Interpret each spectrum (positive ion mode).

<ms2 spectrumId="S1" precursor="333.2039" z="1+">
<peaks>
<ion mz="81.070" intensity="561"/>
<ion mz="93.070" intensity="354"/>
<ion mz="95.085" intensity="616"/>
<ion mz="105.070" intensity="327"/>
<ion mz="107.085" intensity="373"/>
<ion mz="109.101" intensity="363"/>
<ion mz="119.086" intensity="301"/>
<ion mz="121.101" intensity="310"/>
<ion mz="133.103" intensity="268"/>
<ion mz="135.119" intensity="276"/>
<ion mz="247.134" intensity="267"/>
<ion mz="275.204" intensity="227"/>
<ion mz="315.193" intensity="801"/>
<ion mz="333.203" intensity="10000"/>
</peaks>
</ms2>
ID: C18H30NaO4+; most likely C18H30O4 as [M+Na]+. No structure assigned. It comes off at 4.5 min.
Assigned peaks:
  m/z 81.070 C6H9+
  m/z 93.070 C7H9+
  m/z 95.085 C7H11+
  m/z 105.070 C8H9+
  m/z 107.085 C8H11+
  m/z 109.101 C8H13+
  m/z 119.086 C9H11+
  m/z 315.193 C18H28NaO3+ loss of H2O
  m/z 333.203 C18H30NaO4+ precursor

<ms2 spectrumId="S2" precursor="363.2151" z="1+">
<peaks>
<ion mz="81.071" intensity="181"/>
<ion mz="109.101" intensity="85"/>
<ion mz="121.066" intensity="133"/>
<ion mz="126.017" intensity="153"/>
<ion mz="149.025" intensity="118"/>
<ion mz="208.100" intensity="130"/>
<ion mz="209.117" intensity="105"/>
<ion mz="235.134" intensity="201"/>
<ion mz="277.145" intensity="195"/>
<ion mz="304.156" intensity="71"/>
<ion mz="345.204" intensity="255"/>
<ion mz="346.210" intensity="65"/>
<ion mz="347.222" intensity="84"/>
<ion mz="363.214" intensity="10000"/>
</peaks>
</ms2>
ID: Losses from the precursor: H2O to 345.204. Small ions: 121.066 C8H9O+, 109.101 C8H13+, 81.071 C6H9+. It comes off at 4.4 min.

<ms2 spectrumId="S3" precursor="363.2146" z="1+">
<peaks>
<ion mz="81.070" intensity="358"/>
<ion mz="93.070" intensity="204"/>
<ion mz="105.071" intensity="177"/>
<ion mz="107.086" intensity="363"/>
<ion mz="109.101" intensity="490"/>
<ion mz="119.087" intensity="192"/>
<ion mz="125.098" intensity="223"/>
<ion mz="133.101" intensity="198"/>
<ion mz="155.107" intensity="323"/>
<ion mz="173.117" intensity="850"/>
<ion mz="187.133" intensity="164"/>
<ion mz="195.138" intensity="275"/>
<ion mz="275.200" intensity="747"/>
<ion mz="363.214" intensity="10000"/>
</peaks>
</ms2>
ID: C19H32NaO5+; most likely C19H32O5 as [M+Na]+. No structure assigned. A better scan would help confirm this. It comes off at 4.5 min.
Assigned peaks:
  m/z 81.070 C6H9+
  m/z 93.070 C7H9+
  m/z 107.086 C8H11+
  m/z 109.101 C8H13+
  m/z 155.107 C9H15O2+
  m/z 173.117 C9H17O3+ loss of C10H15NaO2
  m/z 187.133 C10H19O3+ loss of C9H13NaO2
  m/z 195.138 C12H19O2+ loss of C7H13NaO3
  m/z 275.200 C18H27O2+ loss of CH5NaO3
  m/z 363.214 C19H32NaO5+ precursor

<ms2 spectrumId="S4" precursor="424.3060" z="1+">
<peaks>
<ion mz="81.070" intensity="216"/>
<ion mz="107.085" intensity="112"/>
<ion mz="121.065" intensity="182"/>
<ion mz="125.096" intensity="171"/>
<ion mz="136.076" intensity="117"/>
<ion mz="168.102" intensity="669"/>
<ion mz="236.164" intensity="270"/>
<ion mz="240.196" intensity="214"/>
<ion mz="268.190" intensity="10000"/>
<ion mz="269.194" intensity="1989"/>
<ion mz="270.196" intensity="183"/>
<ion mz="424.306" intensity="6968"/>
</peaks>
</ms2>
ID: Ranked ion formulas (unconfirmed): C24H42NO5+ (79% of fragment height). Assuming C24H42NO5+: fragment formulas: 268.190 C15H26NO3+, 168.102 C9H14NO2+. It comes off at 4.5 min.

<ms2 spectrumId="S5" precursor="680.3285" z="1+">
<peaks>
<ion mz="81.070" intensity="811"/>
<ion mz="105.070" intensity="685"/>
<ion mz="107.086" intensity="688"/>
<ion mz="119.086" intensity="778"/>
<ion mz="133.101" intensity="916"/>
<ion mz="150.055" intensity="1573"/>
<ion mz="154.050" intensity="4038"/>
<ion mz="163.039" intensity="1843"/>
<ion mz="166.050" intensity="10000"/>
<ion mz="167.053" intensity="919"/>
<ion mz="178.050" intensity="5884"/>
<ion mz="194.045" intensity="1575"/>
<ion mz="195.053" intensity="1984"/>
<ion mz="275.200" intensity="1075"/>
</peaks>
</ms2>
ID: Small ions: 119.086 C9H11+, 107.086 C8H11+, 105.070 C8H9+, 81.070 C6H9+. Ranked ion formulas (unconfirmed): C34H50NO13+ (93% of fragment height). It comes off at 4.4 min.

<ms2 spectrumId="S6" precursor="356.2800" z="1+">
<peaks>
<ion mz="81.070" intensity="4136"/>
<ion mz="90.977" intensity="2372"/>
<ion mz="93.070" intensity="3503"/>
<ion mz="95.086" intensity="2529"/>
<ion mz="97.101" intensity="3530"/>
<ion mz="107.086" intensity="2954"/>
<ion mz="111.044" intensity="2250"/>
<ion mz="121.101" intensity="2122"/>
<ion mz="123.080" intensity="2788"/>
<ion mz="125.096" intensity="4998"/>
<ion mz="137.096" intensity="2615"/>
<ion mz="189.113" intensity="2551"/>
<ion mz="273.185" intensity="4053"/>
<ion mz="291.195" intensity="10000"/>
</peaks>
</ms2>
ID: C20H38NO4+; most likely C20H34O4 as [M+NH4]+. No structure assigned. It comes off at 4.5 min.
Assigned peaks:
  m/z 81.070 C6H9+
  m/z 93.070 C7H9+
  m/z 95.086 C7H11+
  m/z 97.101 C7H13+
  m/z 107.086 C8H11+
  m/z 111.044 C6H7O2+
  m/z 123.080 C8H11O+
  m/z 125.096 C8H13O+
  m/z 137.096 C9H13O+
  m/z 189.113 C9H17O4+ loss of C11H21N

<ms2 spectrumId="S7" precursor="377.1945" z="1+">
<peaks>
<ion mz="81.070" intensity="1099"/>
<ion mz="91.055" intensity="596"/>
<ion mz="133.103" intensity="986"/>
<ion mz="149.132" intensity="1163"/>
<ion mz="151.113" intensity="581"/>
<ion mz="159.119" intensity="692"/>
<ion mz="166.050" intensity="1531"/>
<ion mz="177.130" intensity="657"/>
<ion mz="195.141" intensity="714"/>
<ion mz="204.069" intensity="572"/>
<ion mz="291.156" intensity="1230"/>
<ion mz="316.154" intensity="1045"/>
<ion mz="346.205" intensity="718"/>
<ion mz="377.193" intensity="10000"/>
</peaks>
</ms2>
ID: Best ion formula, uncertain: C19H30NaO6+. A better scan would help confirm this. It comes off at 4.5 min.

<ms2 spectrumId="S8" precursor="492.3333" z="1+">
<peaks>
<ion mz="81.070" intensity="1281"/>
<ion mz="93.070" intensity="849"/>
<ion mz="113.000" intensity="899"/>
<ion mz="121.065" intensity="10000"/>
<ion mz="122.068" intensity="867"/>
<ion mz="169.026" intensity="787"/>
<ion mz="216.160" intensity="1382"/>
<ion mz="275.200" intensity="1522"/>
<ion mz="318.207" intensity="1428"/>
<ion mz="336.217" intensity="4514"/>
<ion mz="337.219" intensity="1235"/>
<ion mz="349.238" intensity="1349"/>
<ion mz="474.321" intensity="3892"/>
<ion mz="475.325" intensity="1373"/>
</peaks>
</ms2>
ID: Best ion formula, uncertain: C28H46NO6+. A better scan would help confirm this. It comes off at 4.4 min.
Assigned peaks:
  m/z 81.070 C6H9+
  m/z 93.070 C7H9+
  m/z 121.065 C8H9O+
  m/z 216.160 C11H22NO3+
  m/z 275.200 C18H27O2+
  m/z 318.207 C19H28NO3+ loss of C9H18O3
  m/z 336.217 C19H30NO4+ loss of C9H16O2
  m/z 349.238 C21H33O4+ loss of C7H13NO2
  m/z 474.321 C28H44NO5+ loss of H2O

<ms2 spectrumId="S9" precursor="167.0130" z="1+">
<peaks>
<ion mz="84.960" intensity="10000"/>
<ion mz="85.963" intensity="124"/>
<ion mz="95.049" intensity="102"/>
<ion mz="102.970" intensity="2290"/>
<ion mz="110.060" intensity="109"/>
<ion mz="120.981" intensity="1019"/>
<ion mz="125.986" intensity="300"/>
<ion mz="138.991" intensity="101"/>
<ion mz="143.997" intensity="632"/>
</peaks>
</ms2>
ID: Reads as inorganic or metal-containing ion. It comes off at 4.5 min.

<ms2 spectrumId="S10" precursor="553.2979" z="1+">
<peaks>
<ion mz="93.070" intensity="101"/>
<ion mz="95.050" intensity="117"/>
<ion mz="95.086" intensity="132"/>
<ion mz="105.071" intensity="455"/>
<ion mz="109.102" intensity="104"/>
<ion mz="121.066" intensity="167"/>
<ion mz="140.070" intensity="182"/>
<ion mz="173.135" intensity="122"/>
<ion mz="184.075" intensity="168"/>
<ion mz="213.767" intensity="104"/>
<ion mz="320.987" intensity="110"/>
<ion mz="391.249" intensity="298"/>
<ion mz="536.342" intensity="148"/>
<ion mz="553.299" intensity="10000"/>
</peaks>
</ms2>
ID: Small ions: 121.066 C8H9O+, 95.086 C7H11+, 95.050 C6H7O+, 93.070 C7H9+. It comes off at 4.6 min.

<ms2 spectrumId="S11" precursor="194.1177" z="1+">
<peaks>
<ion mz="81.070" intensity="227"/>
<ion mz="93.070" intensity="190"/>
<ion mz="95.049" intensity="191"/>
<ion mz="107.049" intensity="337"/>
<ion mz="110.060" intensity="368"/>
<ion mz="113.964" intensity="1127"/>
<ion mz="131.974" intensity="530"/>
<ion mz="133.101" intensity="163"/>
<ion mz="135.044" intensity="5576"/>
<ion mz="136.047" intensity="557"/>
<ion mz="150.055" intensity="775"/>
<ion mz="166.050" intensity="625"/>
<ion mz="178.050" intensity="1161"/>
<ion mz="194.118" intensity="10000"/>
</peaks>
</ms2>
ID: C11H16NO2+; most likely C11H15NO2 as [M+H]+. No structure assigned. It comes off at 4.4 min.
Assigned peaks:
  m/z 81.070 C6H9+ loss of C5H7NO2
  m/z 107.049 C7H7O+ loss of C4H9NO
  m/z 110.060 C6H8NO+ loss of C5H8O
  m/z 135.044 C8H7O2+ loss of C3H9N
  m/z 150.055 C8H8NO2+ loss of C3H8
  m/z 194.118 C11H16NO2+ precursor

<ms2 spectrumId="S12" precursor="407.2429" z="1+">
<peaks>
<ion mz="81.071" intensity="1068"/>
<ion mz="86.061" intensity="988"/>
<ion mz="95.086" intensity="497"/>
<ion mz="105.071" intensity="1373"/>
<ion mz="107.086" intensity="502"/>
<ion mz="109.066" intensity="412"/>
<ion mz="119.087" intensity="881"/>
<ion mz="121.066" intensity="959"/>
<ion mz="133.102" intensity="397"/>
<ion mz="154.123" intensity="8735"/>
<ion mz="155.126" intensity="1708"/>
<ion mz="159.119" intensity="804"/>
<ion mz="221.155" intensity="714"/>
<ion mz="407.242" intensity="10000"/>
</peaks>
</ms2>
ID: Best ion formula, uncertain: C21H36NaO6+. A better scan would help confirm this. It comes off at 4.5 min.

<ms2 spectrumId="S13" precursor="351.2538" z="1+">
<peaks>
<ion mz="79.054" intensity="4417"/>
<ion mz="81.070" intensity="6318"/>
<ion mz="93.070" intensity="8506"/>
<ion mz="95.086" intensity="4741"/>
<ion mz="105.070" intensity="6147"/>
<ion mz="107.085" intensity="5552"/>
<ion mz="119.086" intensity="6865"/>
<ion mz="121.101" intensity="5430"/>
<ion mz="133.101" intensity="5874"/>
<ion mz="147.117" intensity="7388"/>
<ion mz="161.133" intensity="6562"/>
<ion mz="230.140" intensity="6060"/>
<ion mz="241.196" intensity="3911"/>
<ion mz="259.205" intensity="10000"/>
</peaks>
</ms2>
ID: C21H35O4+; most likely C21H34O4 as [M+H]+. No structure assigned. It comes off at 4.4 min.
Assigned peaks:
  m/z 79.054 C6H7+
  m/z 81.070 C6H9+
  m/z 93.070 C7H9+
  m/z 95.086 C7H11+
  m/z 105.070 C8H9+
  m/z 107.085 C8H11+
  m/z 119.086 C9H11+
  m/z 147.117 C11H15+
  m/z 161.133 C12H17+ loss of C9H18O4
  m/z 241.196 C18H25+ loss of C3H10O4
  m/z 259.205 C18H27O+ loss of C3H8O3

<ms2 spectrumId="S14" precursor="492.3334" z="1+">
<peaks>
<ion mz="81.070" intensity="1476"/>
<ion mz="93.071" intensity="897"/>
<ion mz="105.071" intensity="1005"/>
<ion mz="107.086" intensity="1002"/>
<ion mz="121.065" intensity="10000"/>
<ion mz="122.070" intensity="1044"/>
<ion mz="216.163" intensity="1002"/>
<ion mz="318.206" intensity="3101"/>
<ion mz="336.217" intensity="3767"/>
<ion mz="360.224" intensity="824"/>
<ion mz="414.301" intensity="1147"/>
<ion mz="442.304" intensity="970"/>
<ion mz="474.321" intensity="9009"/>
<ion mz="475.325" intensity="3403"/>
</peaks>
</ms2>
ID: Best ion formula, uncertain: C28H46NO6+. A better scan would help confirm this. It comes off at 4.5 min.
Assigned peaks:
  m/z 81.070 C6H9+
  m/z 93.071 C7H9+
  m/z 107.086 C8H11+
  m/z 121.065 C8H9O+
  m/z 318.206 C19H28NO3+ loss of C9H18O3
  m/z 336.217 C19H30NO4+ loss of C9H16O2
  m/z 414.301 C26H40NO3+ loss of C2H6O3
  m/z 474.321 C28H44NO5+ loss of H2O

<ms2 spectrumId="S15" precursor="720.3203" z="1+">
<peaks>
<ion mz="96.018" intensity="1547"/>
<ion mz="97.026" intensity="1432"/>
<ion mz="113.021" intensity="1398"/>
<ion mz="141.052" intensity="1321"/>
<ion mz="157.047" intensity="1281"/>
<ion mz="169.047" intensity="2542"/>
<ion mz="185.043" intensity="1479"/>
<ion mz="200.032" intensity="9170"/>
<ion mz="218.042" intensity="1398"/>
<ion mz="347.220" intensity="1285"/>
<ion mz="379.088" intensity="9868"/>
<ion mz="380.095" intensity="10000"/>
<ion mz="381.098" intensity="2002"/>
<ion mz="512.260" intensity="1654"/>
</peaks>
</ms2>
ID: Small ions: 96.018 C3H2N3O+. Ranked ion formulas (unconfirmed): C34H51NNaO14+ (100% of fragment height). It comes off at 4.4 min.

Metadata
Organism: Zea mays with Bacillus subtilis
Acquired on: Q-Exactive
Preparation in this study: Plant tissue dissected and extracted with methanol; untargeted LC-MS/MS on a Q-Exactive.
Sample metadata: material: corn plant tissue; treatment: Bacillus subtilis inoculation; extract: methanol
Project: Corn-Bacillus Interaction V
